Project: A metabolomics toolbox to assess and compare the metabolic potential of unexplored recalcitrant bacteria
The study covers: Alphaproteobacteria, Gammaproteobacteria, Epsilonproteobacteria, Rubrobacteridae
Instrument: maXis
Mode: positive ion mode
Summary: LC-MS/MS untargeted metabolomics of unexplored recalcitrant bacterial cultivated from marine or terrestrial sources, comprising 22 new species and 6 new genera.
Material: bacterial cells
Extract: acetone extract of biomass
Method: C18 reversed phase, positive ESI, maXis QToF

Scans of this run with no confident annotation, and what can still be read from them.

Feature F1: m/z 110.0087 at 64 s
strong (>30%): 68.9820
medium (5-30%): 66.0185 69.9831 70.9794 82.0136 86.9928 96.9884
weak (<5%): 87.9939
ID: Likely magnesium adduct ion: MgC3H4NO2+. Confidence 0.73.

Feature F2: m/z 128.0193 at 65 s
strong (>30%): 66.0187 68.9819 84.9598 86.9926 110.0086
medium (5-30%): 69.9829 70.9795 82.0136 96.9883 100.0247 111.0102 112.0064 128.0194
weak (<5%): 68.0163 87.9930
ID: Likely magnesium adduct ion: MgC3H6NO3+. Confidence 0.56.

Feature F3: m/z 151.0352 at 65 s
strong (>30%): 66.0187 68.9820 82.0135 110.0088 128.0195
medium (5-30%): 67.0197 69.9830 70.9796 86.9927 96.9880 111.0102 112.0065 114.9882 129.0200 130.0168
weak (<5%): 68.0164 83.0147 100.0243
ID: Likely magnesium adduct ion: MgC5H7N2O2+. Confidence 0.53.

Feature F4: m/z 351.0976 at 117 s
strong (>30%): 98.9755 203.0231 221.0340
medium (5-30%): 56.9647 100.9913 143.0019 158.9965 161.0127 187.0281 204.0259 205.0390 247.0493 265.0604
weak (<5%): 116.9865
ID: Likely calcium adduct ion: CaC12H23O9+. Confidence 0.80.

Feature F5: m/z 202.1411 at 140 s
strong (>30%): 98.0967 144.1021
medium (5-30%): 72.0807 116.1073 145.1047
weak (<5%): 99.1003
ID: Formula: undetermined. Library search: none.

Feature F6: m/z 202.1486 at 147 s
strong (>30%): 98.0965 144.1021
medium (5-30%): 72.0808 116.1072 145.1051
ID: Formula: undetermined. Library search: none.

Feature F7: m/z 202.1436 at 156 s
strong (>30%): 98.0967 [C6H12N+] 144.1023 [C7H14NO2+ (loss of C3H6O)]
medium (5-30%): 72.0808 [C4H10N+ valine immonium] 116.1073 [C6H14NO+ (loss of C4H6O2)] 145.1056
weak (<5%): 99.1000
ID: Likely CC(=O)CC(C)NC(C(=O)O)C(C)C (C10H19NO3, [M+H]+). Likely class: Carboxylic acids and derivatives. Confidence 0.72.
Structure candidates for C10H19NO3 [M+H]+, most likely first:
CC(=O)CC(C)NC(C(=O)O)C(C)C 0.72
none of these 0.28

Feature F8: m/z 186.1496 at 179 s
strong (>30%): 70.0649 [C4H8N+] 128.1072 [C7H14NO+ (loss of C3H6O)]
medium (5-30%): 129.1105
ID: Ion C10H20NO2+, likely [M+H]+ of C10H19NO2; structure open. Confidence 0.80.

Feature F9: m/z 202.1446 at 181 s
strong (>30%): 98.0966 [C6H12N+] 144.1022 [C7H14NO2+ (loss of C3H6O)]
medium (5-30%): 72.0807 [C4H10N+ valine immonium] 116.1071 [C6H14NO+ (loss of C4H6O2)] 145.1060
weak (<5%): 99.1006
ID: Likely CC(=O)CC(C)NC(C(=O)O)C(C)C (C10H19NO3, [M+H]+). Confidence 0.72.
Structure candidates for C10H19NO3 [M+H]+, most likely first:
CC(=O)CC(C)NC(C(=O)O)C(C)C 0.72
none of these 0.28

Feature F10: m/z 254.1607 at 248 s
strong (>30%): 195.1129 [C10H15N2O2+ (loss of CH5N3)] 254.1611 [precursor]
medium (5-30%): 70.0652 [C4H8N+] 98.0603 [C5H8NO+] 125.0700 167.1174 [C9H15N2O+ (loss of C2H5N3O)] 194.1292 [C10H16N3O+ (loss of CH4N2O)] 196.1157 234.9522 237.1335 [C11H17N4O2+ (loss of NH3)]
weak (<5%): 198.9311 216.9403
ID: [M+H]+ of C11H19N5O2; a weak lead is Verpacamide A, NC(N)=NCCCC1NC(=O)C2CCCN2C1=O or something close to it. Likely class: Carboxylic acids and derivatives. Confidence 0.58.
Structure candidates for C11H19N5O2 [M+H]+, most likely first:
Verpacamide A, NC(N)=NCCCC1NC(=O)C2CCCN2C1=O 0.58
none of these 0.42

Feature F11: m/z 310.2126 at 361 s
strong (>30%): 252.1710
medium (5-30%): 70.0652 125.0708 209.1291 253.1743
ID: Candidate ion formulas, none certain: C16H28N3O3+ 0.83. If right, neutral C16H27N3O3, [M+H]+. If C16H28N3O3+: peaks explained: 252.1710 C13H22N3O2+, 209.1291 C11H17N2O2+, 125.0708 C6H9N2O+, 70.0652 C4H8N+. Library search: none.

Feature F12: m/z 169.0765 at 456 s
strong (>30%): 169.0765 [precursor]
medium (5-30%): 89.0389 [C7H5+ (loss of C4H4N2)] 115.0545 [C9H7+ (loss of C2H2N2)]
ID: [M+H]+ of C11H8N2; a weak lead is 5-Carboline, c1ccc2c(c1)[nH]c1ccncc12 or something close to it. Confidence 0.57.
Structure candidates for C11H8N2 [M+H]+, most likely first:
Norharman, c1ccc2c(c1)[nH]c1cnccc12 0.17
Carboline, c1ccc2c(c1)[nH]c1ncccc12 0.08
5-Carboline, c1ccc2c(c1)[nH]c1ccncc12 0.05
none of these 0.70

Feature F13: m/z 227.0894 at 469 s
strong (>30%): 227.0896 [precursor]
medium (5-30%): 141.0525 [C5H10NaO3+ (loss of C4H6O2)]
weak (<5%): 109.0263 [C4H6NaO2+]
ID: Ion C9H16NaO5+, likely [M+Na]+ of C9H16O5; structure open. Another ion of the same compound would help confirm this. Confidence 0.91.

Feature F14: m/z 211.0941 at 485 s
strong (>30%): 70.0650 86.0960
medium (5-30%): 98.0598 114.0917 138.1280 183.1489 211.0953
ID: Low-mass fragments fit 70.0650 C4H8N+. Commonly read as 70.0650 (proline immonium), though other structures fit. Formula: undetermined. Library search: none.

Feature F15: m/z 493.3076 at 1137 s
strong (>30%): 493.3065 [precursor]
weak (<5%): 81.0702 [C6H9+] 89.0597 133.0860 307.2645 [C20H35O2+] 308.2679
ID: Tentative composition C30H41N2O4+. A better scan would help confirm this. Confidence 0.74.

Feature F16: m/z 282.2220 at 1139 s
strong (>30%): 134.0966 [C9H12N+] 282.2223 [precursor]
medium (5-30%): 106.0654 [C7H8N+]
weak (<5%): 93.0572 [C6H7N+•] 94.0652 [C6H8N+] 107.0689 119.0735 133.0889 135.1001 210.1281 [C15H16N+ (loss of C5H12)] 211.1360 [C15H17N+•]
ID: [M+H]+ of C20H27N; best candidate, uncertain: N-phenyl-4-(2,4,4-trimethylpentan-2-yl)aniline, CC(C)(C)CC(C)(C)c1ccc(Nc2ccccc2)cc1. Likely class: Benzene and substituted derivatives. Confidence 0.55.
Structure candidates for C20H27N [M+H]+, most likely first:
N-phenyl-4-(2,4,4-trimethylpentan-2-yl)aniline, CC(C)(C)CC(C)(C)c1ccc(Nc2ccccc2)cc1 0.55
DBDPA, CC(C)(C)c1ccc(Nc2ccc(C(C)(C)C)cc2)cc1 0.10
4-(2-methylheptan-2-yl)-N-phenylaniline, CCCCCC(C)(C)c1ccc(Nc2ccccc2)cc1 0.06
none of these 0.29
